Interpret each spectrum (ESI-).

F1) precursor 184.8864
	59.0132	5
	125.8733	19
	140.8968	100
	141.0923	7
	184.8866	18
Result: Reads as inorganic or metal-containing ion. RT = 13.9 min

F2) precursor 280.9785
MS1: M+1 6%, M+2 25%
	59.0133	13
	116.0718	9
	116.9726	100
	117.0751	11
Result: Reads as salt cluster ion (C6H9O6ClNa3-). RT = 15.6 min

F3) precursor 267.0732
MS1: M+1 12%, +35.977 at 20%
	135.0314	100 = C5H3N4O- (loss of C5H8O4)
	267.0735	28 = C10H11N4O5- precursor
Result: Tentatively Inosine, O=c1nc[nH]c2c1ncn2C1OC(CO)C(O)C1O (C10H12N4O5, [M-H]-). A better scan would help confirm this. RT = 14.0 min.
Ranked candidates for C10H12N4O5 [M-H]-: Inosine, O=c1nc[nH]c2c1ncn2C1OC(CO)C(O)C1O 69%; Allopurinol riboside, OCC1OC(n2ncc3c(O)ncnc32)C(O)C1O 7%; 2-(hydroxymethyl)-5-(2-hydroxypurin-9-yl)oxolane-3,4-diol, O=c1nc2c(c[nH]1)ncn2C1OC(CO)C(O)C1O 3%; something else 21%

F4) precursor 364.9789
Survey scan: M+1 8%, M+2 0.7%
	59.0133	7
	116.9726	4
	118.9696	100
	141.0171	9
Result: Reads as inorganic or metal-containing ion. RT = 15.5 min

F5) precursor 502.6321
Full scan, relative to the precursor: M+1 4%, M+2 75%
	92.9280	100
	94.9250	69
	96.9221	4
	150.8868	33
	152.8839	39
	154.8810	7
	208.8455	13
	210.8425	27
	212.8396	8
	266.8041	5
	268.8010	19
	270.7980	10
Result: Reads as inorganic or metal-containing ion. RT = 15.1 min

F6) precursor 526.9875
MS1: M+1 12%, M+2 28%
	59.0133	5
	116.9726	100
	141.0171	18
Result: Reads as inorganic or metal-containing ion. RT = 15.5 min

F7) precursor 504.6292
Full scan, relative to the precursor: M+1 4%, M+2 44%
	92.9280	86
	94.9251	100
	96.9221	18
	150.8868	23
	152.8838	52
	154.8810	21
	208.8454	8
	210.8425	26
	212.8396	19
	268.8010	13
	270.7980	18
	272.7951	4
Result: Reads as inorganic or metal-containing ion. RT = 15.2 min

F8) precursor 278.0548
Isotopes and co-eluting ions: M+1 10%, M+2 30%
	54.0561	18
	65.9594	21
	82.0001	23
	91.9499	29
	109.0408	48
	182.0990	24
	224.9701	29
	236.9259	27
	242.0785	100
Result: Tentative composition C9H13ClN3O5-. RT = 14.5 min

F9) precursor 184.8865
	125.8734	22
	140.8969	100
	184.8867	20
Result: Reads as inorganic or metal-containing ion. RT = 14.0 min

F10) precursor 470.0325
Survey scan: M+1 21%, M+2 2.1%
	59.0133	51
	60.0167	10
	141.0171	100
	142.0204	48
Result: Reads as magnesium adduct ion (MgC18H15O12Na-). RT = 15.4 min

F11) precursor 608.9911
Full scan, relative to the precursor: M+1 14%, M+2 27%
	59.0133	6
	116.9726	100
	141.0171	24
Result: Reads as inorganic or metal-containing ion. RT = 15.5 min

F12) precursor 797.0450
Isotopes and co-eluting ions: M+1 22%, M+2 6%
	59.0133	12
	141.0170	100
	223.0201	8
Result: Reads as salt cluster ion (C20H30O20Na9-). RT = 15.5 min

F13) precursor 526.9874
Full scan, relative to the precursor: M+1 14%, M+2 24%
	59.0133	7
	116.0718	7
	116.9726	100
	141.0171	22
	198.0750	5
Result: Reads as inorganic or metal-containing ion. RT = 15.6 min

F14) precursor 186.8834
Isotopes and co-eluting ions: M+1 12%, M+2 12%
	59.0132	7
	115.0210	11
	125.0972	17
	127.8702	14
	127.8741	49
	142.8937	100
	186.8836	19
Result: Reads as inorganic or metal-containing ion. RT = 13.9 min

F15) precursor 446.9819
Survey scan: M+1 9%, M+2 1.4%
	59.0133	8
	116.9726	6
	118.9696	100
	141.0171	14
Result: Reads as inorganic or metal-containing ion. RT = 15.6 min

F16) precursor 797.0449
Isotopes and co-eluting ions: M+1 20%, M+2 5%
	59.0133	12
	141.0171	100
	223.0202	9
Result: Reads as salt cluster ion (C20H30O20Na9-). RT = 15.4 min

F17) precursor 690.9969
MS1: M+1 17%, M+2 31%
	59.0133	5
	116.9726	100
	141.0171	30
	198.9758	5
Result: Reads as inorganic or metal-containing ion. RT = 15.5 min

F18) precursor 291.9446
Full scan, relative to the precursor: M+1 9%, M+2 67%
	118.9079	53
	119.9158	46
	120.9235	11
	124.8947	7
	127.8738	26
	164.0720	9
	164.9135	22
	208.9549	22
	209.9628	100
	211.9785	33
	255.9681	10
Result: Reads as inorganic or metal-containing ion. RT = 14.4 min

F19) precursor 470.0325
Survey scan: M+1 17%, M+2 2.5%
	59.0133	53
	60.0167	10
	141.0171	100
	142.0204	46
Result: Reads as magnesium adduct ion (MgC18H15O12Na-). RT = 15.6 min

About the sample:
Source: Mus musculus
MS platform: Thermo Exactive Plus Orbitrap
Study design: Mouse bone marrow-derived macrophages were stimulated with LPS, cystine starvation, or both to study a lytic cell death driven by innate immune signaling and metabolic disruption. Polar metabolites were profiled by untargeted HILIC LC-MS in positive and negative modes.
Sample: treatment: medium control (no LPS, complete medium); method: HILIC, negative mode; time: 9 h; material: bone marrow-derived macrophages; genotype: wild type
Title: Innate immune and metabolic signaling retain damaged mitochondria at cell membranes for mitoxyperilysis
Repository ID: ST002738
